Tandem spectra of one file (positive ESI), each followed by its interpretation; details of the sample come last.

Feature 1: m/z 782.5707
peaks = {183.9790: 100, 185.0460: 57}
Best ion formula, uncertain: C44H81NO8P+. Estimated probability 0.62. It comes off at 1435 s.
Peak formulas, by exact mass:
- 185.0460 C11H7NO2+•

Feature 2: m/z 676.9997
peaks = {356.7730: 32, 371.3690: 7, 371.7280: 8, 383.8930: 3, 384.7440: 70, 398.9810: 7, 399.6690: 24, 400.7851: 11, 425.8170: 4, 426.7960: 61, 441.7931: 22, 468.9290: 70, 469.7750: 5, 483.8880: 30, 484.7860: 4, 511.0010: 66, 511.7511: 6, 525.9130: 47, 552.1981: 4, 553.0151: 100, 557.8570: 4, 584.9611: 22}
Reads as inorganic or metal-containing ion. Estimated probability 0.65. It comes off at 1438 s.

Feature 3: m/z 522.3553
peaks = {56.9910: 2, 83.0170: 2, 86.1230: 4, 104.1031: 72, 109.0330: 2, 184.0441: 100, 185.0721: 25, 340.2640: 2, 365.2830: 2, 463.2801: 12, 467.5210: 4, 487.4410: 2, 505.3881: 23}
Ion formula C26H53NO7P+; adduct and structure open. It comes off at 1437 s.

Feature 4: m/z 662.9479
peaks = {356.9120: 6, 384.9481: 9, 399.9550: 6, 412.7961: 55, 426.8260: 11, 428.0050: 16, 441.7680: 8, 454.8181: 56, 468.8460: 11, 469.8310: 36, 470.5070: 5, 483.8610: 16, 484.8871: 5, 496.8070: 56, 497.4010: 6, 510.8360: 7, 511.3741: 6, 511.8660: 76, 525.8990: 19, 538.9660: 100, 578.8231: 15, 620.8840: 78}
Reads as inorganic or metal-containing ion. Estimated probability 0.65. It comes off at 1438 s.

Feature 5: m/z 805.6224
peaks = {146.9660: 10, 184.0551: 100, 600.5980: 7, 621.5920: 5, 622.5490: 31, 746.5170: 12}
Best ion formula, uncertain: C47H86N2O6P+. Some main peaks are unassigned, so the spectrum may be mixed. It comes off at 1435 s.

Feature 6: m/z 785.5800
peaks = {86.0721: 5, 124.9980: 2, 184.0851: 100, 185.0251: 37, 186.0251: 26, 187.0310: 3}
Best ion formula, uncertain: C43H82N2O8P+. It comes off at 1436 s.

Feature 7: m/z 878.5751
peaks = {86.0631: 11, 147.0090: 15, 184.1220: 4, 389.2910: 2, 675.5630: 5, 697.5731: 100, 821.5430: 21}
Best ion formula, uncertain: C45H85NO13P+. This scan alone may not settle the call. It comes off at 1437 s.

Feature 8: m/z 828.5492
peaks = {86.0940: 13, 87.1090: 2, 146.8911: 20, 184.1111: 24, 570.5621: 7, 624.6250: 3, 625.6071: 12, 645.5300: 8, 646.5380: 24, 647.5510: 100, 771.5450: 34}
Best ion formula, uncertain: C46H80NNaO8P+. This scan alone may not settle the call. Estimated probability 0.52. It comes off at 1434 s.
Peak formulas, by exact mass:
- 647.5510 C41H76O3P+
- 184.1111 C13H14N+

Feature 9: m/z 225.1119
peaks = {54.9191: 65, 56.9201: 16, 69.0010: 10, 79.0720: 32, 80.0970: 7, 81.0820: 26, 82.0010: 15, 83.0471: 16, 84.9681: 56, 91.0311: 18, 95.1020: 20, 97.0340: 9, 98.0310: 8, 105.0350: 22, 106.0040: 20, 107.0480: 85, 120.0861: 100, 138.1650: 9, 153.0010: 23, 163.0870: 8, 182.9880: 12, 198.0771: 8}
Ion formula C12H17O4+; adduct and structure open. This scan alone may not settle the call. Some main peaks are unassigned, so the spectrum may be mixed. It comes off at 1438 s.

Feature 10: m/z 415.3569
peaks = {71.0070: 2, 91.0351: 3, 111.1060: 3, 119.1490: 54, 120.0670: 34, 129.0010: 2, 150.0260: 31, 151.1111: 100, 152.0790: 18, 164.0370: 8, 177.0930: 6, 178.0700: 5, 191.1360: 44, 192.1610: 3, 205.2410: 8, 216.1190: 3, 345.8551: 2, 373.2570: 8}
Best ion formula, uncertain: C28H47O2+. Some main peaks are unassigned, so the spectrum may be mixed. It comes off at 1437 s.

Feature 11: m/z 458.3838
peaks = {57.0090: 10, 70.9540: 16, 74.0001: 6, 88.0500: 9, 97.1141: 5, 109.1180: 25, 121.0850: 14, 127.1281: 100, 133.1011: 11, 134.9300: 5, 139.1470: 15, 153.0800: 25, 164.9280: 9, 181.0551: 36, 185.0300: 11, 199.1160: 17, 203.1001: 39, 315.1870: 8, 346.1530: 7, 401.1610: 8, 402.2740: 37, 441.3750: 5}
No annotation. It comes off at 1436 s.

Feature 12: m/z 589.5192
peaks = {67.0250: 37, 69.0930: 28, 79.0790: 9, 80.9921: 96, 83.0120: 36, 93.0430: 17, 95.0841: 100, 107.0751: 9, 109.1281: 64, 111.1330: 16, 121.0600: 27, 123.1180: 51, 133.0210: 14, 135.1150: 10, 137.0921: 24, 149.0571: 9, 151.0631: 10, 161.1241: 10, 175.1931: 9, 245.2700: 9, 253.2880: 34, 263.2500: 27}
Best ion formula, uncertain: C38H69O4+. It comes off at 1437 s.

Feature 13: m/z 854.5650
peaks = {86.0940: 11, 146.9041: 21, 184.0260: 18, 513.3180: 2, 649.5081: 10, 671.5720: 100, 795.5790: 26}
Ion formula C48H82NNaO8P+; adduct and structure open. This scan alone may not settle the call. It comes off at 1432 s.

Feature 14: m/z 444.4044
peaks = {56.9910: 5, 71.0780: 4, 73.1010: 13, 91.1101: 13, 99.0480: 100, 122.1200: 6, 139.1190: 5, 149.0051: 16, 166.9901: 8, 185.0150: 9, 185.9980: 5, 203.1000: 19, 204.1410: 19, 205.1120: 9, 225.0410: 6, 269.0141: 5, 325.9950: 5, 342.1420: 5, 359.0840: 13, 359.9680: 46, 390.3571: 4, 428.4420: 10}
Ion formula C26H54NO4+; adduct and structure open. This scan alone may not settle the call. Some main peaks are unassigned, so the spectrum may be mixed. It comes off at 1433 s.

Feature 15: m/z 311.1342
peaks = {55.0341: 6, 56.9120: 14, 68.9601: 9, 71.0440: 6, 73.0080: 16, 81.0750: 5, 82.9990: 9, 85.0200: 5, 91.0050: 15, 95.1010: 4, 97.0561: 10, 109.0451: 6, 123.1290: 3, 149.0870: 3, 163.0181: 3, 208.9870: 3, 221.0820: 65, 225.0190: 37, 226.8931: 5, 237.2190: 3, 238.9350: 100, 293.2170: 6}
Reads as siloxane background ion. This scan alone may not settle the call. Estimated probability 0.93. It comes off at 1437 s.

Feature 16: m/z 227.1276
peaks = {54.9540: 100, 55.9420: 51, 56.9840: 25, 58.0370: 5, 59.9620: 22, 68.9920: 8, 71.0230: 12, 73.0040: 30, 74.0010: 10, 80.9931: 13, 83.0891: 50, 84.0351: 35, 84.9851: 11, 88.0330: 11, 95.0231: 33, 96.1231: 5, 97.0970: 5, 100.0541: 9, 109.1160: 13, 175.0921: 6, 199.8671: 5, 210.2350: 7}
Ion formula C12H19O4+; adduct and structure open. This scan alone may not settle the call. Some main peaks are unassigned, so the spectrum may be mixed. It comes off at 1434 s.

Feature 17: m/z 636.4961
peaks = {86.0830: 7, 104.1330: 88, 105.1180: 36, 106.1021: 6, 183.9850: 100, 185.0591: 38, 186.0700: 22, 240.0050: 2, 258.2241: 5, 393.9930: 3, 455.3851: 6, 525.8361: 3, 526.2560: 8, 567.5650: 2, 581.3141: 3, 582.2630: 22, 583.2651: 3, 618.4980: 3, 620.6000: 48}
Ion formula C34H71NO7P+; adduct and structure open. This scan alone may not settle the call. Some main peaks are unassigned, so the spectrum may be mixed. It comes off at 1434 s.

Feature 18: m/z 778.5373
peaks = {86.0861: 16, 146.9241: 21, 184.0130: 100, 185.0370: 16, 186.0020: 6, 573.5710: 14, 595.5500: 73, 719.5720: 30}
C42H78NNaO8P+; most likely C42H78NO8P as [M+Na]+. No structure assigned. This scan alone may not settle the call. Estimated probability 0.77. It comes off at 1434 s.
Peak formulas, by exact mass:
- 184.0130 C5H8NNaO3P+

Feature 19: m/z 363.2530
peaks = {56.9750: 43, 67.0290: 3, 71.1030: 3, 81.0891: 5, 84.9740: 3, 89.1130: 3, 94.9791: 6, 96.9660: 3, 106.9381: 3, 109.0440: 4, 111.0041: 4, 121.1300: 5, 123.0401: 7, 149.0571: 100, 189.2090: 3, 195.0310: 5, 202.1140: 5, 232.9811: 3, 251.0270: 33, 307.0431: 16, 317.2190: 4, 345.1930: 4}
Best ion formula, uncertain: C22H35O4+. Some main peaks are unassigned, so the spectrum may be mixed. It comes off at 1439 s.

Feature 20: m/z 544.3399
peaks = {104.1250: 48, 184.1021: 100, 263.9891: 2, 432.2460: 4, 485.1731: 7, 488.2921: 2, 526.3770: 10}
Best ion formula, uncertain: C28H51NO7P+. This scan alone may not settle the call. It comes off at 1436 s.

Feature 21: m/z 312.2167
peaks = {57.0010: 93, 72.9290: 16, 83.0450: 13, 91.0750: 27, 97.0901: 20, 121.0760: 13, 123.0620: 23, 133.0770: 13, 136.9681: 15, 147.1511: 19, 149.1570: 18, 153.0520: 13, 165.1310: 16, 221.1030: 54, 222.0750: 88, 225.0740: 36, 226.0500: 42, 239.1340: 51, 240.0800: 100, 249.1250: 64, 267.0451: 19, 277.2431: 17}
Not annotated. It comes off at 1437 s.

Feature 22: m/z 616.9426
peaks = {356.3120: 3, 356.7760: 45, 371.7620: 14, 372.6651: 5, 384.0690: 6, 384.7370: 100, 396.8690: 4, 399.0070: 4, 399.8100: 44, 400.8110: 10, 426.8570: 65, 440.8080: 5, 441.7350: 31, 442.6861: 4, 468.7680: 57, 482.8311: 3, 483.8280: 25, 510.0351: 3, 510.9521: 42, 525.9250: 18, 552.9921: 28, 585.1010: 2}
Reads as inorganic or metal-containing ion. Estimated probability 0.65. It comes off at 1438 s.

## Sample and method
Species: Homo sapiens
Acquired on: Orbitrap Eclipse
Method: MS/MS in quadrupole linear ion trap
Material: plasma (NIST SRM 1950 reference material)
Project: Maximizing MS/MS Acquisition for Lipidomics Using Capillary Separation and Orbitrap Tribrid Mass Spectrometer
